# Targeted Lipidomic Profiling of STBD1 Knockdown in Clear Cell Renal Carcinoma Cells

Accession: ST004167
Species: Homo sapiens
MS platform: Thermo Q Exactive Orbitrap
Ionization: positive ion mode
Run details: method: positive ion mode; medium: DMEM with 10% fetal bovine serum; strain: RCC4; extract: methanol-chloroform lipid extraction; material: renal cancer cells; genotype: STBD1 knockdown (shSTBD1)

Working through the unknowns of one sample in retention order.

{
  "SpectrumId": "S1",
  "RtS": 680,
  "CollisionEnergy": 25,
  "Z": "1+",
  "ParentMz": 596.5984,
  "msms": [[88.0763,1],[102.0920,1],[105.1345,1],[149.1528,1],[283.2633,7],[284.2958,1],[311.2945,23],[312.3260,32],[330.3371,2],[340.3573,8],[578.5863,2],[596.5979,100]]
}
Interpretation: Ion formula C38H78NO3+; adduct and structure open. A better scan would help confirm this.

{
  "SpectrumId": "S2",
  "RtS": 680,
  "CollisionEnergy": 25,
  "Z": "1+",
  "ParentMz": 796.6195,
  "msms": [[81.9494,5],[83.0862,3],[85.1020,16,"C6H13+"],[86.0971,43,"C5H12N+"],[97.1017,5,"C7H13+"],[99.1171,3],[146.9819,69,"C2H5NaO4P+"],[184.0734,33],[264.2682,9,"C16H35NNa+"],[591.5710,29,"C37H76NaO3+"],[613.5566,16],[737.4106,4],[737.5449,100],[796.6187,54,"C44H88NNaO7P+ (precursor)"]]
}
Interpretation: Tentative composition C44H88NNaO7P+. Confidence 0.85.

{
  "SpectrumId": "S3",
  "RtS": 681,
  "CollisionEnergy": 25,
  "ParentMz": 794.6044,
  "msms": [[81.0705,10,"C6H9+"],[83.0861,8,"C6H11+"],[86.0971,47,"C5H12N+"],[95.0860,8,"C7H11+"],[120.9663,16],[146.9818,100,"C2H5NaO4P+"],[164.0087,31,"C2H8NNaO4P+"],[184.0734,24],[307.2992,21,"C19H40NaO+"],[589.5571,11],[611.5352,15],[653.5497,28],[735.5305,99],[794.6031,59,"C44H86NNaO7P+ (precursor)"]]
}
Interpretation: C44H86NNaO7P+; most likely C44H86NO7P as [M+Na]+. No structure assigned. Confidence 0.89.

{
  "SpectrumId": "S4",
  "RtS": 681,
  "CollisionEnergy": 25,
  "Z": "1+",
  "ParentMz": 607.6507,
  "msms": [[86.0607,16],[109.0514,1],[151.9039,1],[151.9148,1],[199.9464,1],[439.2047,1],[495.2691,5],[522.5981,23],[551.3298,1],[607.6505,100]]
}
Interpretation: Candidate ion formulas, none certain: C40H83N2O+ 0.68. The first would be C40H82N2O as [M+H]+. Under C40H83N2O+: fragment formulas: 522.5981 C36H76N+, 86.0607 C4H8NO+.

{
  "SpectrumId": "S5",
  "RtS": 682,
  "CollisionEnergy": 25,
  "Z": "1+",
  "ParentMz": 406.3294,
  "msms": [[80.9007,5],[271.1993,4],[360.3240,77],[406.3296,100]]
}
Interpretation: Tentative composition C23H45NNaO3+.

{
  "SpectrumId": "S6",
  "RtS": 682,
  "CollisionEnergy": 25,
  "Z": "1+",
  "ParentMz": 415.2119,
  "msms": [[119.0859,100,"C9H11+"],[133.0855,3],[189.8657,2],[252.8044,2]]
}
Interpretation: Tentative composition C24H31O6+. Confidence 0.50.
Candidates for C24H30O6 [M+H]+, with the chance of each: Dimethyldibenzylidene sorbitol, Cc1ccc(C2OC3COC(c4ccc(C)c(C)c4)OC3C(C(O)CO)O2)cc1C 0.28; CCc1ccc(C2OC3COC(c4ccc(CC)cc4)OC3C(C(O)CO)O2)cc1 0.03; not listed 0.69

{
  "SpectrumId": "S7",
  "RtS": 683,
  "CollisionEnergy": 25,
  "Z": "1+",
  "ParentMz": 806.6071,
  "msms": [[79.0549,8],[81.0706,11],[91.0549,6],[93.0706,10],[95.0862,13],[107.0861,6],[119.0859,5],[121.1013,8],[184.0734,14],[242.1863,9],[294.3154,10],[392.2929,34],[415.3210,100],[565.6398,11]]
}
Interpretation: Ion formula C47H85NO7P+; adduct and structure open.

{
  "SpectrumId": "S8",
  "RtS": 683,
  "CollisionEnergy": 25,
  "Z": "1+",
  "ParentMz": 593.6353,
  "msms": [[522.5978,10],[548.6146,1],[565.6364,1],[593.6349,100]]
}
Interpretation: Tentative composition C39H81N2O+.

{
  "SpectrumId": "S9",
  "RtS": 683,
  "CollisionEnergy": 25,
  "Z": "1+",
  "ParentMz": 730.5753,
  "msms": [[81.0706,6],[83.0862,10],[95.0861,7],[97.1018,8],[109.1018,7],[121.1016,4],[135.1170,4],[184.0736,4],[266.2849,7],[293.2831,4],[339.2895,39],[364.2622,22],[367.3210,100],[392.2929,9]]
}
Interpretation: Ion formula C41H81NO7P+; adduct and structure open.

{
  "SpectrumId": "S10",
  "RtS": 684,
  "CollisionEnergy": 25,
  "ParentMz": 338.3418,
  "msms": [[81.0705,14,"C6H9+"],[83.0863,40,"C6H11+"],[88.1127,79,"C5H14N+"],[95.0861,14,"C7H11+"],[97.1016,33,"C7H13+"],[109.1014,12,"C8H13+"],[111.0804,13,"C7H11O+"],[111.1170,16,"C8H15+"],[114.0919,17,"C6H12NO+"],[121.1012,12,"C9H13+"],[163.1481,15,"C12H19+"],[303.3050,31],[321.3149,31],[338.3420,100,"C22H44NO+ (precursor)"]]
}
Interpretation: Likely the lipid FA 22:1 amide (C22H43NO, [M+H]+). Confidence 0.82.

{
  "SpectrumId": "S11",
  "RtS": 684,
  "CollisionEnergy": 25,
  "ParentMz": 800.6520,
  "msms": [[86.0972,3],[125.0003,2],[184.0735,100,"C5H15NO4P+"],[185.0766,3],[800.6528,2,"C46H91NO7P+ (precursor)"]]
}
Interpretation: C46H91NO7P+; most likely C46H90NO7P as [M+H]+. No structure assigned. Confidence 0.89.

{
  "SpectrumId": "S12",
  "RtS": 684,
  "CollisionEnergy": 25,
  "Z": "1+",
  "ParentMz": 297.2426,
  "msms": [[79.0548,17,"C6H7+"],[81.0704,19,"C6H9+"],[85.1019,12,"C6H13+"],[95.0859,34,"C7H11+"],[109.1014,22,"C8H13+"],[121.1013,21,"C9H13+"],[127.1115,11,"C8H15O+"],[141.1279,11,"C9H17O+"],[183.1747,13,"C12H23O+"],[243.2098,24],[251.2353,13],[261.2209,10],[279.2319,100]]
}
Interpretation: Ion formula C18H33O3+; adduct and structure open. Confidence 1.00.

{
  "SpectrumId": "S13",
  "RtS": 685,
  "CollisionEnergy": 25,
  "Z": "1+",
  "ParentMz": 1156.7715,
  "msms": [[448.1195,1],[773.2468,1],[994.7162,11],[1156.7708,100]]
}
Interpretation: Tentative composition C60H111NNaO18+. A better scan would help confirm this. Confidence 0.70.
Candidates for C60H111NO18 [M+Na]+, with the chance of each: CCCCCCCCC=CCCCCCCCCCCCCCC(=O)NC(COC1OC(CO)C(OC2OC(CO)C(OC3OC(CO)C(O)C(O)C3O)C(O)C2O)C(O)C1O)C(O)C=CCCCCCCCCCCCCC 0.11; iGb3Cer d18:1/24:1, CCCCCCCCC=CCCCCCCCCCCCCCC(=O)NC(COC1OC(CO)C(OC2OC(CO)C(O)C(OC3OC(CO)C(O)C(O)C3O)C2O)C(O)C1O)C(O)C=CCCCCCCCCCCCCC 0.09; CCCC=CCCC=CC(O)C(COC1OC(CO)C(OC2OC(CO)C(OC3OC(CO)C(O)C(O)C3O)C(O)C2O)C(O)C1O)NC(=O)CCCCCCCCCCCCCCCCCCCCCCCCCCCCC 0.03; not listed 0.77

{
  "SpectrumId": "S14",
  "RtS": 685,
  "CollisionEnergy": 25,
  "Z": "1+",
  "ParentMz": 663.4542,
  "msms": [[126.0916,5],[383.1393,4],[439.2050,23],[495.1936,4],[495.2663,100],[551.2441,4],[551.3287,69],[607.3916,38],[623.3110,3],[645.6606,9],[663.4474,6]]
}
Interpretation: Likely Tris(2,4-di-tert-butylphenyl)phosphate, CC(C)(C)c1ccc(OP(=O)(Oc2ccc(C(C)(C)C)cc2C(C)(C)C)Oc2ccc(C(C)(C)C)cc2C(C)(C)C)c(C(C)(C)C)c1 (C42H63O4P, [M+H]+).

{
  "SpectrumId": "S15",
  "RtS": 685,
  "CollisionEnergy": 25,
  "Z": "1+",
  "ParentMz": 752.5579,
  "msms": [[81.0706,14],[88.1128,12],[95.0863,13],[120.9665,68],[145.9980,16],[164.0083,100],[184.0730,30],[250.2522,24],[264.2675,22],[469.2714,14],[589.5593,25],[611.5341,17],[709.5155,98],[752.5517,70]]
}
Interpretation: Fragments with one fitting formula: 95.0863 C7H11+, 88.1128 C5H14N+, 81.0706 C6H9+.

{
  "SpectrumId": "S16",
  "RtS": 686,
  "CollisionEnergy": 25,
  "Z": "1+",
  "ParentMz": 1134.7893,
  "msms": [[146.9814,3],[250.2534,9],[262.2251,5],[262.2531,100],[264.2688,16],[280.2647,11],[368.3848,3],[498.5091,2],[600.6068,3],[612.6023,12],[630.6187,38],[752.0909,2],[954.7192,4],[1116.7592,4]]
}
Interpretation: C60H112NO18+; most likely C60H111NO18 as [M+H]+. No structure assigned.

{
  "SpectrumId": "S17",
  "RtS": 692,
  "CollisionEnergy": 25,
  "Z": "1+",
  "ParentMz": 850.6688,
  "msms": [[86.0970,5,"C5H12N+"],[146.9817,3],[184.0735,100,"C5H15NO4P+"],[667.5604,2],[850.6603,7]]
}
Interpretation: Likely the lipid PC O-42:5 (C50H92NO7P, [M+H]+). Confidence 0.88.

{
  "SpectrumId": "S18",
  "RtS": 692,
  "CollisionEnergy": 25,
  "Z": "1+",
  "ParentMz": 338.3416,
  "msms": [[81.0705,15,"C6H9+"],[83.0862,30,"C6H11+"],[88.1127,24,"C5H14N+"],[95.0860,23,"C7H11+"],[97.1017,40,"C7H13+"],[111.1170,18,"C8H15+"],[114.0914,19,"C6H12NO+"],[123.1173,18,"C9H15+"],[125.1320,12],[135.1171,16,"C10H15+"],[163.1475,14],[303.3037,26],[321.3153,23],[338.3416,100,"C22H44NO+ (precursor)"]]
}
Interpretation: C22H44NO+; most likely C22H43NO as [M+H]+. No structure assigned. Confidence 0.92.

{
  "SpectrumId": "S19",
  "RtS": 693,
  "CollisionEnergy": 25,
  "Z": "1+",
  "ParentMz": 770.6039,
  "msms": [[79.0591,5],[85.1019,19,"C6H13+"],[86.0971,40,"C5H12N+"],[99.1175,4],[127.1486,2],[146.9819,51,"C2H5NaO4P+"],[184.0733,12],[230.7580,2],[239.2387,3],[565.5563,34,"C37H73O3+"],[587.5386,14,"C37H72NaO3+"],[711.4012,3],[711.5303,100],[770.6035,58,"C42H86NNaO7P+ (precursor)"]]
}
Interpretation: Ion formula C42H86NNaO7P+; adduct and structure open. Class: Glycerophospholipids. This ion alone may not settle the call. Confidence 0.98.

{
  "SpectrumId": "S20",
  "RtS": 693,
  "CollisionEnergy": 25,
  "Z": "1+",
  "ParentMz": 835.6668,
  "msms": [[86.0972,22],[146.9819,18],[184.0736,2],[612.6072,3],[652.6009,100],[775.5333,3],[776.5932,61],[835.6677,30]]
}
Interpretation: Ion formula C47H93N2NaO6P+; adduct and structure open.

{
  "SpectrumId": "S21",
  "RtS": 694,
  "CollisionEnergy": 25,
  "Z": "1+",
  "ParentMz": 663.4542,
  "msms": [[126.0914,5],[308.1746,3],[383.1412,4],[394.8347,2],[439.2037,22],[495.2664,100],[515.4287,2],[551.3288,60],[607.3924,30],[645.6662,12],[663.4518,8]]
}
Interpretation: Likely Tris(2,4-di-tert-butylphenyl)phosphate, CC(C)(C)c1ccc(OP(=O)(Oc2ccc(C(C)(C)C)cc2C(C)(C)C)Oc2ccc(C(C)(C)C)cc2C(C)(C)C)c(C(C)(C)C)c1 (C42H63O4P, [M+H]+).

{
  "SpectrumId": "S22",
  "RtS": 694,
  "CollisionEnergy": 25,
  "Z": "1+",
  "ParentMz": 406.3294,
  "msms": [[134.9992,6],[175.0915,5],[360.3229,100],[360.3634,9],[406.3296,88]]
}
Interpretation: Tentative composition C23H45NNaO3+. A better scan would help confirm this.

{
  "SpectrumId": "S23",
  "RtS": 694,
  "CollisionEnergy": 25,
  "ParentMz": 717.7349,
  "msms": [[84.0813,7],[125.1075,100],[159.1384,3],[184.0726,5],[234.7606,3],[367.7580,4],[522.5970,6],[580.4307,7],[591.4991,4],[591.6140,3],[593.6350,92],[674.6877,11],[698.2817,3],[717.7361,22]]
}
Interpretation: Fragments with one fitting formula: 125.1075 C7H13N2+, 84.0813 C5H10N+.

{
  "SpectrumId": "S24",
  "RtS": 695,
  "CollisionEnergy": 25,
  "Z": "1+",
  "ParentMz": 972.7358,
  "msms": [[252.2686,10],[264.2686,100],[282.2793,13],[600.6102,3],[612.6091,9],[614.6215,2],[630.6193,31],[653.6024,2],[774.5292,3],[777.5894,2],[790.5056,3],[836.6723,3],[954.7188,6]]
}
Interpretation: Ion formula C54H102NO13+; adduct and structure open.

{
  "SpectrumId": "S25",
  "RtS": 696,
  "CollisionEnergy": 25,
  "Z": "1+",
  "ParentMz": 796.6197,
  "msms": [[81.9498,6],[85.1019,19,"C6H13+"],[86.0971,35,"C5H12N+"],[99.1173,2],[146.9819,52,"C2H5NaO4P+"],[184.0736,17],[185.0779,2],[262.2531,5],[591.5707,26,"C37H76NaO3+"],[613.5533,20],[737.5458,100],[796.6190,50,"C44H88NNaO7P+ (precursor)"]]
}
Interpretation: Tentative composition C44H88NNaO7P+. Class: Glycerophospholipids. Confidence 0.76.

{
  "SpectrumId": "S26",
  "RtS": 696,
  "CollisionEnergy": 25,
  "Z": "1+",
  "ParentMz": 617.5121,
  "msms": [[97.1020,1,"C7H13+"],[313.2742,3,"C19H37O3+"],[335.2569,1,"C19H36NaO3+"],[339.2895,1,"C19H40NaO3+"],[361.2744,1],[617.5120,100,"C37H70NaO5+ (precursor)"]]
}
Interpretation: Tentative composition C37H70NaO5+.

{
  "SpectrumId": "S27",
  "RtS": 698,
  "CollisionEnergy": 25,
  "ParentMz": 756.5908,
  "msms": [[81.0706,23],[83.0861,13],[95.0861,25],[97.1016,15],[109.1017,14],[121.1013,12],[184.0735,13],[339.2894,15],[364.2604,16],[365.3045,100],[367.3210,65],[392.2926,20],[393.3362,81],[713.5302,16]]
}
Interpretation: Ion formula C43H83NO7P+; adduct and structure open.

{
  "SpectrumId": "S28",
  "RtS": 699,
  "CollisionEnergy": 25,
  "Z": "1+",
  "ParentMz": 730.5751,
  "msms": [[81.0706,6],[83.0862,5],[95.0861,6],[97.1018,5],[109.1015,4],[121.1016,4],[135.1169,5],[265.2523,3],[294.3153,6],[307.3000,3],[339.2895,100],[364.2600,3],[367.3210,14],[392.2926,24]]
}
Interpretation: Ion formula C41H81NO7P+; adduct and structure open.

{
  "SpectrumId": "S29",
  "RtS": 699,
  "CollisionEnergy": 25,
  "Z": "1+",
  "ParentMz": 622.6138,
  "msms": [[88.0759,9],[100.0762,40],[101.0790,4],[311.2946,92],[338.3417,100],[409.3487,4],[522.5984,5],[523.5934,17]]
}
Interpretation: Fragments with one fitting formula: 100.0762 C5H10NO+, 88.0759 C4H10NO+.
